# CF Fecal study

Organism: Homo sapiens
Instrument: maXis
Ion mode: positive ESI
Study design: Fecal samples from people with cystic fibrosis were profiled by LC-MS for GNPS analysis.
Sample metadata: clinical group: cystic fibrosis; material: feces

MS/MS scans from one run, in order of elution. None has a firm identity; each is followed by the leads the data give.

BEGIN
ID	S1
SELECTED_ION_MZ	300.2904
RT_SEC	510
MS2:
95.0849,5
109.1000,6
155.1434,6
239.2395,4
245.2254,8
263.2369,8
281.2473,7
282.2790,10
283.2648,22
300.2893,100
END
The ion is C18H38NO2+.

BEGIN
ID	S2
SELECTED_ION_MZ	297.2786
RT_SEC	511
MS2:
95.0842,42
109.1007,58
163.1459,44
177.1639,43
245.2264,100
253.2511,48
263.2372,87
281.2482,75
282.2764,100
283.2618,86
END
Tentative composition C19H37O2+.

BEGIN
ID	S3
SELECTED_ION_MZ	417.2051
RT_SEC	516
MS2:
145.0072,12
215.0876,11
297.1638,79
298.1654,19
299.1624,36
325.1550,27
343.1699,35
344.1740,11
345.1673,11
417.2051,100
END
Ranked ion formulas (unconfirmed): C19H33N2O6S+ (84% of fragment height). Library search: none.

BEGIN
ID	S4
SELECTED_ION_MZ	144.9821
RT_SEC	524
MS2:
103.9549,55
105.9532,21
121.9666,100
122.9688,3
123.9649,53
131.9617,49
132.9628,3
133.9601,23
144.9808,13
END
Likely inorganic or metal-containing ion. (p = 0.80)

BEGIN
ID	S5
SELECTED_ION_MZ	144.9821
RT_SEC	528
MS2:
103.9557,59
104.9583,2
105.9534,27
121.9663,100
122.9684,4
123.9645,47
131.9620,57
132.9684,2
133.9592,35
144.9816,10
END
Likely inorganic or metal-containing ion. (p = 0.80)

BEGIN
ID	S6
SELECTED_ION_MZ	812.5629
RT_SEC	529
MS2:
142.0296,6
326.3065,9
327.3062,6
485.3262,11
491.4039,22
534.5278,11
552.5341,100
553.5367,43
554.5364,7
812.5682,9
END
Ion C41H83NO12P+, likely [M+H]+ of C41H82NO12P; structure open. (p = 0.82).
Annotated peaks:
326.3065 C20H40NO2+
327.3062 C24H39+
485.3262 C23H50O8P+
552.5341 C35H70NO3+
812.5682 precursor

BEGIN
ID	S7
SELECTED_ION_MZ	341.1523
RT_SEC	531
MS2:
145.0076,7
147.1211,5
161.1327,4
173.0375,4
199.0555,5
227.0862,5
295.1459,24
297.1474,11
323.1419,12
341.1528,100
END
Tentative composition C18H26ClO4+. A better scan would help confirm this.

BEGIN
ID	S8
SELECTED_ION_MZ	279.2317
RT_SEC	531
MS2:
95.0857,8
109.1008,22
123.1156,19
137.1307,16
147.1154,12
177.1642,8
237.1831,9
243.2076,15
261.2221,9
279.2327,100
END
The ion is C18H31O2+. A better scan would help confirm this.
